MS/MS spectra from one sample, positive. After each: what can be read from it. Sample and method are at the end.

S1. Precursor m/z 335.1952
108.0800 : 10 [C7H10N+]
126.0906 : 13 [C7H12NO+]
150.0905 : 23 [C9H12NO+]
178.0853 : 29 [C10H12NO2+]
179.0888 : 4
182.1165 : 100 [C10H16NO2+]
183.1199 : 11
210.1113 : 14 [C11H16NO3+]
261.1586 : 4 [C15H21N2O2+ (loss of C3H6O2)]
275.1740 : 20 [C16H23N2O2+ (loss of C2H4O2)]
276.1773 : 4
303.1686 : 12 [C17H23N2O3+ (loss of CH4O)]
307.1999 : 3
335.1991 : 4
Result: Ion C18H27N2O4+, likely [M+H]+ of C18H26N2O4; structure open. Estimated probability 0.85. RT = 376 s

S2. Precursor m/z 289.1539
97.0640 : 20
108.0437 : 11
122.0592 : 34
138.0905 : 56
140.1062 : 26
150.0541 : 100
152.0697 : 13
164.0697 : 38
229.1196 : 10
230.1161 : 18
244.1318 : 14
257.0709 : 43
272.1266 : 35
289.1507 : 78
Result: Mass differences fit NH3 to 272.1266, CH3NO to 244.1318. Fragments with one fitting formula: 152.0697 C8H10NO2+, 140.1062 C8H14NO+, 138.0905 C8H12NO+, 122.0592 C7H8NO+, 108.0437 C6H6NO+, 97.0640 C6H9O+. Formula: undetermined. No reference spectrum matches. RT = 354 s

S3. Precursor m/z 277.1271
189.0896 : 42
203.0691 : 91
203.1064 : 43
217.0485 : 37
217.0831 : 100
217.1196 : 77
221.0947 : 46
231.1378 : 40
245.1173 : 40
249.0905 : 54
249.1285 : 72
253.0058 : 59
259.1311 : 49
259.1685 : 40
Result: Best ion formula, uncertain: C12H21O7+. A better scan would help confirm this. RT = 362 s

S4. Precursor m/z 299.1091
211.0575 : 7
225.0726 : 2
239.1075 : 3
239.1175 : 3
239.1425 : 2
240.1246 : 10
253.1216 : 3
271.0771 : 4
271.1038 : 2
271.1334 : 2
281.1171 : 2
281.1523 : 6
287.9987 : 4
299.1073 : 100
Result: Composition C12H20NaO7+; not identified further. A better scan would help confirm this. RT = 364 s

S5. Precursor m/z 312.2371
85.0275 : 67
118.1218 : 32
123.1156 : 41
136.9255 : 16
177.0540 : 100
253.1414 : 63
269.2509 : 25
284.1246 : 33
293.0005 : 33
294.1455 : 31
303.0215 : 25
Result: Composition C14H34NO6+; not identified further. A better scan would help confirm this. RT = 320 s

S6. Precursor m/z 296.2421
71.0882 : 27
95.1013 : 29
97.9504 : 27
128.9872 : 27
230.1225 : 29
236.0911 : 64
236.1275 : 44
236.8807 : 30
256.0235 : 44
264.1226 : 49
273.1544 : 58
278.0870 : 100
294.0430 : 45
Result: Composition C14H34NO5+; not identified further. A better scan would help confirm this. RT = 306 s

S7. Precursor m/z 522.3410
110.0956 : 12 [C7H12N+]
232.0680 : 1
313.1981 : 2
416.3134 : 3 [C26H42NO3+]
434.3237 : 17 [C26H44NO4+ (loss of C3H4O3)]
486.3203 : 3
504.3290 : 22 [C29H46NO6+ (loss of H2O)]
522.3387 : 100 [C29H48NO7+ (precursor)]
Result: Best ion formula, uncertain: C29H48NO7+. Estimated probability 0.70. RT = 373 s

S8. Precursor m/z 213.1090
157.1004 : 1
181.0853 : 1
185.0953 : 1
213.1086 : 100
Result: Composition C9H18NaO4+; not identified further. Another ion of the same compound would help confirm this. RT = 369 s

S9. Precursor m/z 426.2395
408.2275 : 100 [C23H35ClNO3+ (loss of H2O)]
Result: Ion C23H37ClNO4+, likely [M+H]+ of C23H36ClNO4; structure open. Estimated probability 0.72. RT = 355 s.
Chance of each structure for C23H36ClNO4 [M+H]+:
CC(=CCC1CCCC2(CCCC2C(C)C=CC(O)C=C(Cl)CCO)N1)C(=O)O 44%
none of these 56%

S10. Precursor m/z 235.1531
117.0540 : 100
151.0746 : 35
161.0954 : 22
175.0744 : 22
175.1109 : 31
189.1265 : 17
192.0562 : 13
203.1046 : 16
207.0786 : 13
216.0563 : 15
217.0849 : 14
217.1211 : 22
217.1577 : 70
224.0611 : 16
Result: Ion C11H23O5+, likely [M+H]+ of C11H22O5; structure open. RT = 376 s

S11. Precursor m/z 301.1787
99.0433 : 100 [C5H7O2+]
100.0467 : 43
121.0641 : 25 [C8H9O+]
187.1105 : 11 [C13H15O+]
223.1084 : 12
241.1210 : 16 [C16H17O2+ (loss of C3H8O)]
242.1447 : 27
265.1560 : 11
273.1225 : 11
277.0052 : 13
282.0078 : 17
283.1322 : 12
283.1679 : 29 [C19H23O2+ (loss of H2O)]
290.0128 : 18
Result: Ion C19H25O3+, likely [M+H]+ of C19H24O3; structure open. Estimated probability 0.86. RT = 343 s.
Chance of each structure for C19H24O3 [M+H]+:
adrenosterone, CC12CC(=O)C3C(CCC4=CC(=O)CCC43C)C1CCC2=O 13%
none of these 87%

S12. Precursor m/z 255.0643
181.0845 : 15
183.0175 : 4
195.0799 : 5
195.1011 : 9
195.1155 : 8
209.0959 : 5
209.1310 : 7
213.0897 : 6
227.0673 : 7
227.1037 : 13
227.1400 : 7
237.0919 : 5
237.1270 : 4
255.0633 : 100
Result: Probably not a sample metabolite as such: calcium adduct ion, CaC9H15N2O4+. Estimated probability 0.50. RT = 316 s

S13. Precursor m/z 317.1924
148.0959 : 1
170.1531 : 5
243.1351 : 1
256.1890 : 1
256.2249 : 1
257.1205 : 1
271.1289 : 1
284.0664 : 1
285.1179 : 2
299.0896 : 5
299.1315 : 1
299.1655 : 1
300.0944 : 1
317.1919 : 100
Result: Best ion formula, uncertain: C14H30NaO6+. Another ion of the same compound would help confirm this. RT = 321 s

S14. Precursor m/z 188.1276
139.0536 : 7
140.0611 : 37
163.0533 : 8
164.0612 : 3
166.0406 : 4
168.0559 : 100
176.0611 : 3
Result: Best ion formula, uncertain: C9H18NO3+. A better scan would help confirm this. RT = 357 s

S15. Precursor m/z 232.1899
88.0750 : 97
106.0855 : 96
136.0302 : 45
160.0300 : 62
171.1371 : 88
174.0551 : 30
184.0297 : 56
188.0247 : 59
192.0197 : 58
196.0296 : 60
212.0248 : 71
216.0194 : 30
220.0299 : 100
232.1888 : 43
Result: Ion C12H26NO3+, likely [M+H]+ of C12H25NO3; structure open. RT = 344 s

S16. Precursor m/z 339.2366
56.9883 : 9
71.0342 : 9
89.0591 : 100 [C4H9O2+]
101.0951 : 10 [C6H13O+]
133.0849 : 48 [C6H13O3+]
145.1218 : 17 [C8H17O2+]
168.1095 : 9
186.1278 : 10
200.0072 : 9
212.8674 : 9
247.0925 : 9
254.1045 : 9
265.1038 : 10
279.1013 : 15
Result: Ion C16H35O7+, likely [M+H]+ of C16H34O7; structure open. Estimated probability 0.86. RT = 332 s.
Chance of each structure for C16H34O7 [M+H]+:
CCCCOCCOCCOCCOCCOCCOCCO 16%
none of these 84%

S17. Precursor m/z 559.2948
59.0487 : 8 [C3H7O+]
117.0537 : 100 [C5H9O3+]
161.0794 : 6 [C7H13O4+]
Result: [M+H]+ of C24H46O14; best candidate, uncertain: O=C(O)CCOCCOCCOCCOCCOCCOCCOCCOCCOCCOCCC(=O)O. A better scan would help confirm this. Estimated probability 0.65. RT = 313 s.
Chance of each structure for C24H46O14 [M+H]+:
O=C(O)CCOCCOCCOCCOCCOCCOCCOCCOCCOCCOCCC(=O)O 65%
none of these 35%

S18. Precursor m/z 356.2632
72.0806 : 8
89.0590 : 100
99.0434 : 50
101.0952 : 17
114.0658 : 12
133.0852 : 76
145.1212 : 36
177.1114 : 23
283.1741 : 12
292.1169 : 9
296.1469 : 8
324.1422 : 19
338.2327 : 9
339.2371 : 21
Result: Fragments with one fitting formula: 145.1212 C8H17O2+, 133.0852 C6H13O3+, 114.0658 C4H8N3O+, 101.0952 C6H13O+, 99.0434 C5H7O2+, 89.0590 C4H9O2+, 72.0806 C4H10N+. Possible markers: 133.0852 (polyethylene glycol unit), 89.0590 (polyethylene glycol unit). Formula: undetermined. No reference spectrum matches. RT = 331 s

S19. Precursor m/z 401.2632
114.0906 : 30 [C6H12NO+]
146.1168 : 6 [C7H16NO2+]
241.1899 : 5 [C13H25N2O2+]
242.1739 : 100 [C13H24NO3+]
259.2003 : 10 [C13H27N2O3+]
369.2366 : 7 [C19H33N2O5+ (loss of CH4O)]
401.2572 : 4
Result: Tentatively COC(=O)CCCCCNC(=O)CCCCC(=O)NCCCCCC(=O)OC or a related isomer (C20H36N2O6, [M+H]+). Estimated probability 0.52. RT = 338 s

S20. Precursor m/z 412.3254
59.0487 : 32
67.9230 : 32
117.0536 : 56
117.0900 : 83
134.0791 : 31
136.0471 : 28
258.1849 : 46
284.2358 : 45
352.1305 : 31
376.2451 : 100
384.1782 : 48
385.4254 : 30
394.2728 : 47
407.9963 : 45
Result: Composition C20H46NO7+; not identified further. A better scan would help confirm this. RT = 343 s

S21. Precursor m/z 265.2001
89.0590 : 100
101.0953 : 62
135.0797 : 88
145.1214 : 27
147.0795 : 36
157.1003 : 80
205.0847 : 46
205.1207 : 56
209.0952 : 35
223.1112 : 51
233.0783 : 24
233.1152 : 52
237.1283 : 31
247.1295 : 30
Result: Ion C13H29O5+, likely [M+H]+ of C13H28O5; structure open. RT = 342 s

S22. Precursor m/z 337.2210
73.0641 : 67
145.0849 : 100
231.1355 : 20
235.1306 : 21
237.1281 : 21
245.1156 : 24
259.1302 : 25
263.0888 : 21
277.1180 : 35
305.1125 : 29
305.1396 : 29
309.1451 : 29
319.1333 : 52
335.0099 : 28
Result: Best ion formula, uncertain: C16H33O7+. RT = 374 s

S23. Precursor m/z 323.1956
83.0849 : 6 [C6H11+]
126.0905 : 70 [C7H12NO+]
152.0696 : 3
164.0697 : 7 [C9H10NO2+]
165.0733 : 5
166.0855 : 30 [C9H12NO2+]
198.1129 : 7
263.1394 : 4
291.1355 : 6
291.1685 : 100 [C16H23N2O3+ (loss of CH4O)]
323.1982 : 35 [C17H27N2O4+ (precursor)]
Result: Composition C17H27N2O4+; not identified further. A better scan would help confirm this. Estimated probability 0.94. RT = 311 s

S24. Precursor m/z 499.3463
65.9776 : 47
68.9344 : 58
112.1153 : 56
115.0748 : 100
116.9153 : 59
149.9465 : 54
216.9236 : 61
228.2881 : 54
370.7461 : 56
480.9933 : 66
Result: Composition C24H51O10+; not identified further. A better scan would help confirm this. RT = 357 s

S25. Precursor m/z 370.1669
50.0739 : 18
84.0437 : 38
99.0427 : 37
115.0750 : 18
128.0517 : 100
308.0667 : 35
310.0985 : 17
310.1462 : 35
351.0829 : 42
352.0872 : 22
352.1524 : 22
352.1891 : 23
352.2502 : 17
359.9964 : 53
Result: Best ion formula, uncertain: C18H28NO5S+. A better scan would help confirm this. RT = 335 s

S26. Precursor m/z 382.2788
73.0642 : 26 [C4H9O+]
131.0690 : 7 [C6H11O3+]
145.0850 : 100 [C7H13O3+]
201.0893 : 6
228.1942 : 15
276.1210 : 6
290.1375 : 9
308.1465 : 5
308.1785 : 15
318.1318 : 8
332.1459 : 4
350.1584 : 15
364.1805 : 4
382.2763 : 34 [C18H40NO7+ (precursor)]
Result: Ion C18H40NO7+, likely [M+NH4]+ of C18H36O7; structure open. A better scan would help confirm this. Estimated probability 0.76. RT = 375 s

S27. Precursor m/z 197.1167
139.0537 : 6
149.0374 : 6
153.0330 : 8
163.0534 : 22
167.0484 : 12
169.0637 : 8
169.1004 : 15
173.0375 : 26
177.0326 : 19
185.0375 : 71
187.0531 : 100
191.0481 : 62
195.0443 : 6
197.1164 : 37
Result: Composition C11H17O3+; not identified further. A better scan would help confirm this. RT = 325 s

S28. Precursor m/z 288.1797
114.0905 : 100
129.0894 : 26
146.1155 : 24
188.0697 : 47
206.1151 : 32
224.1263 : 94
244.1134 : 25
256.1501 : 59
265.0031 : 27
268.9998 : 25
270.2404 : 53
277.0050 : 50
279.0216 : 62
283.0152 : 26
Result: Composition C14H26NO5+; not identified further. A better scan would help confirm this. RT = 324 s

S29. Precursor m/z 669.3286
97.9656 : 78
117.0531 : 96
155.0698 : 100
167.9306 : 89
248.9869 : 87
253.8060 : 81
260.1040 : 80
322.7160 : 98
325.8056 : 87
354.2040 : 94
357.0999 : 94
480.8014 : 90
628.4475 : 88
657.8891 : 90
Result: Best ion formula, uncertain: C28H54NaO16+. Another ion of the same compound would help confirm this. RT = 328 s

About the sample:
Source given for the study: environmental samples
Instrument: LTQ Orbitrap Elite
Sample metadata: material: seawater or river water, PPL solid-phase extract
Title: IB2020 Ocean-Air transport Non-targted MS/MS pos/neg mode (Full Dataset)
